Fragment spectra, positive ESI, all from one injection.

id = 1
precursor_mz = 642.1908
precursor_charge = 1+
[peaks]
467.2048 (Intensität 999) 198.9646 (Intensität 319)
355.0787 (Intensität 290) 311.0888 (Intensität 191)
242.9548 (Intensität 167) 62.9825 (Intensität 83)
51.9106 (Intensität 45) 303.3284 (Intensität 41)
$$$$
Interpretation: Ranked ion formulas (unconfirmed): C23H37N3O16P+ (74% of fragment height). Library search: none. Observed at 828 s.

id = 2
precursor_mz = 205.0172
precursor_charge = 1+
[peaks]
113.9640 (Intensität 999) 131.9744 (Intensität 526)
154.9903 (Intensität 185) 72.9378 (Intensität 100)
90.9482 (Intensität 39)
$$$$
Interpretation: Reads as inorganic or metal-containing ion. Observed at 840 s.

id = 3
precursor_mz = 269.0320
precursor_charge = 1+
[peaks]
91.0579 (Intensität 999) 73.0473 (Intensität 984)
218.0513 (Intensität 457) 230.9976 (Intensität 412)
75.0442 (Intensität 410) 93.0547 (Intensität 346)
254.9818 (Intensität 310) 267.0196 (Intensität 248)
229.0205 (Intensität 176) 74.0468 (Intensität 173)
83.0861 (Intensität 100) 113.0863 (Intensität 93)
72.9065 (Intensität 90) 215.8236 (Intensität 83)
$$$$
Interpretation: No formula scored well. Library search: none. Observed at 895 s.

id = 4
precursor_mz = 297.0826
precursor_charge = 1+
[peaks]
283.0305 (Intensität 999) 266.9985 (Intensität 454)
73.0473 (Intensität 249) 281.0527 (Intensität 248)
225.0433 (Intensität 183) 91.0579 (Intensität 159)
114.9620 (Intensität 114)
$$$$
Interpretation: Likely iron adduct ion: FeC10H25O4S+. Observed at 845 s.

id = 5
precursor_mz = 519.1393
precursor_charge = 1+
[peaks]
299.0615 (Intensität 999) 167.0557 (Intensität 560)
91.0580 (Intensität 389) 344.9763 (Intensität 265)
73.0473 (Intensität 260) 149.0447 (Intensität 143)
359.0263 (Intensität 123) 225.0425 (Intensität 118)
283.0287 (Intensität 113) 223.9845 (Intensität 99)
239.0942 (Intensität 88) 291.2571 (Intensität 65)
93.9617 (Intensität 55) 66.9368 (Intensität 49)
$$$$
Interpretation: Reads as siloxane background ion. Observed at 843 s.

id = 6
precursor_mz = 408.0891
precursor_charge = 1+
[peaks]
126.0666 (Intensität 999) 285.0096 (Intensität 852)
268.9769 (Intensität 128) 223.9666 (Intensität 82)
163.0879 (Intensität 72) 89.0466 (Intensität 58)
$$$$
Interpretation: Reads as siloxane background ion. Observed at 929 s.

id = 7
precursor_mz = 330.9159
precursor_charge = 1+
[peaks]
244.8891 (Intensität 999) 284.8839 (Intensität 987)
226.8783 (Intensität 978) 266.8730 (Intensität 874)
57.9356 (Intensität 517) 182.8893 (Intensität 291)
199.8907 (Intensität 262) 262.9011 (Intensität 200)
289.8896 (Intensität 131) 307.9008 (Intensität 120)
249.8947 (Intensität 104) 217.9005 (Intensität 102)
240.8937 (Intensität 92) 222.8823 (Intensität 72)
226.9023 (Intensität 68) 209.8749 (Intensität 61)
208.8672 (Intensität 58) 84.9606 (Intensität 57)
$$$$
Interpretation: Reads as inorganic or metal-containing ion. Observed at 839 s.

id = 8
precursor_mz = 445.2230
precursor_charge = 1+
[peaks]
202.9621 (Intensität 999) [C4H4NaO6S+] 220.9726 (Intensität 850) [C4H6NaO7S+]
71.0862 (Intensität 112) [C5H11+] 57.0706 (Intensität 112) [C4H9+]
243.9890 (Intensität 51) 235.1305 (Intensität 50) [C12H20NaO3+]
333.0969 (Intensität 45) 64.0165 (Intensität 35)
303.3428 (Intensität 34)
$$$$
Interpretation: Tentatively Docusate, CCCCC(CC)COC(=O)CC(C(=O)OCC(CC)CCCC)S(=O)(=O)O (C20H38O7S, [M+Na]+). Observed at 827 s.
Possible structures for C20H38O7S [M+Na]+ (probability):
  0.57 Docusate, CCCCC(CC)COC(=O)CC(C(=O)OCC(CC)CCCC)S(=O)(=O)O
  0.43 other

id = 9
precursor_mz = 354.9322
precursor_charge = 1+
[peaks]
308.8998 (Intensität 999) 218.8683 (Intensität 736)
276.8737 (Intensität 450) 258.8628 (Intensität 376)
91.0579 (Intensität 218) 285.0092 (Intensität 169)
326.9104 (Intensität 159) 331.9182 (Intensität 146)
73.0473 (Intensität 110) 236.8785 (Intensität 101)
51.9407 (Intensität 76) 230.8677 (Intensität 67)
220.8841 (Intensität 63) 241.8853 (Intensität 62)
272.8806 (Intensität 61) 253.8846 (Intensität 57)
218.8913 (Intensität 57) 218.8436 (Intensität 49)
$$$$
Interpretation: Reads as inorganic or metal-containing ion. Observed at 839 s.

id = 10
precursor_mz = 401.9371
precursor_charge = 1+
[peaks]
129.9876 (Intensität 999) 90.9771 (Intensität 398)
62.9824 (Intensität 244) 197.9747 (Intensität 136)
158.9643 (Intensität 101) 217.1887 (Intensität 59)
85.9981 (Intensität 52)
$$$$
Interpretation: Reads as inorganic or metal-containing ion. Observed at 820 s.

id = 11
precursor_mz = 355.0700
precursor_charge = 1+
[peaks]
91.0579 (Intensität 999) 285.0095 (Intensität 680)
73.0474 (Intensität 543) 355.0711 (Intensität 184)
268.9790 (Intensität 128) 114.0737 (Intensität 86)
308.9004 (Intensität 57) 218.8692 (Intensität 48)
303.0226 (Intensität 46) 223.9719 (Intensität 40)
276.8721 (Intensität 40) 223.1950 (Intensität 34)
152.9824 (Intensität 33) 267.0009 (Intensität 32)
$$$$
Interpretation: Reads as siloxane background ion. Observed at 843 s.

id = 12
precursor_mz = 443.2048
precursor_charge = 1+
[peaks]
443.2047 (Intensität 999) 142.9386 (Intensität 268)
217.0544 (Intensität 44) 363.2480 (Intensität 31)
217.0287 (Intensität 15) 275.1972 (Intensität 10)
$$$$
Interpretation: Precursor loses SO3 to 363.2480. Ranked ion formulas (unconfirmed): C19H40O5PS2+ (81% of fragment height). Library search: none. Observed at 828 s.

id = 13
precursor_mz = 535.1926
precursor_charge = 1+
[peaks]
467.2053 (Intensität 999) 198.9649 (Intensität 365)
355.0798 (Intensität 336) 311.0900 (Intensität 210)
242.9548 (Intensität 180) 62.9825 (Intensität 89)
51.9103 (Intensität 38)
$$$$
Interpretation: Ranked ion formulas (unconfirmed): C23H36O12P+ (85% of fragment height). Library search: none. Observed at 823 s.

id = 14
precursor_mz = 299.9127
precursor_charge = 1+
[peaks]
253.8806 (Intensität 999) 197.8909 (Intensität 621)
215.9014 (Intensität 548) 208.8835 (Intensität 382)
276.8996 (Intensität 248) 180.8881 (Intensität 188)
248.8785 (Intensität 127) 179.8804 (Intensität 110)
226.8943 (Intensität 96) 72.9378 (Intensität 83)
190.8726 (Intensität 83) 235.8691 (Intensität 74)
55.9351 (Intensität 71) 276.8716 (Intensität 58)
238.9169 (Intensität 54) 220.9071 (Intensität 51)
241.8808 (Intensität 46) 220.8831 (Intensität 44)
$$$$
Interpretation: Reads as inorganic or metal-containing ion. Observed at 840 s.

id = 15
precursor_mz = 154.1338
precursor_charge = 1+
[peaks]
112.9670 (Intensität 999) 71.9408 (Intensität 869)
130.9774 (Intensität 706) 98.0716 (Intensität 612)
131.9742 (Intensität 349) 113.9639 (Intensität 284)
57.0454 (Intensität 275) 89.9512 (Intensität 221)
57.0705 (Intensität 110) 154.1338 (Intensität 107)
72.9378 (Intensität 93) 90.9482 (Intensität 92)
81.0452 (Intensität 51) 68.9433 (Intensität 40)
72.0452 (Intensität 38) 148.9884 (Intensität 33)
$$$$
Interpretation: The ion is C8H16N3+. This scan alone may not settle the call. Much of the strong signal is not assigned to this ion. Observed at 879 s.

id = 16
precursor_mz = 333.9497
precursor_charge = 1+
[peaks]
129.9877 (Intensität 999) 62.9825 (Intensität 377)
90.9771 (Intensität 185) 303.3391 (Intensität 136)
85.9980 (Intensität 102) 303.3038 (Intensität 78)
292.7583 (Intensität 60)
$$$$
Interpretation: Reads as inorganic or metal-containing ion. Observed at 822 s.

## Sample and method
MS platform: Q Exactive HF
Study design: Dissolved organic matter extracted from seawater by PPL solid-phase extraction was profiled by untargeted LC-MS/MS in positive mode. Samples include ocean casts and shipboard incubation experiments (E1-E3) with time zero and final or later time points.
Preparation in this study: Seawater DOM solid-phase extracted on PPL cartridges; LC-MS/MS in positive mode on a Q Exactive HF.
Method: LC-MS/MS positive mode, Q Exactive HF
Run type: pooled QC
Study: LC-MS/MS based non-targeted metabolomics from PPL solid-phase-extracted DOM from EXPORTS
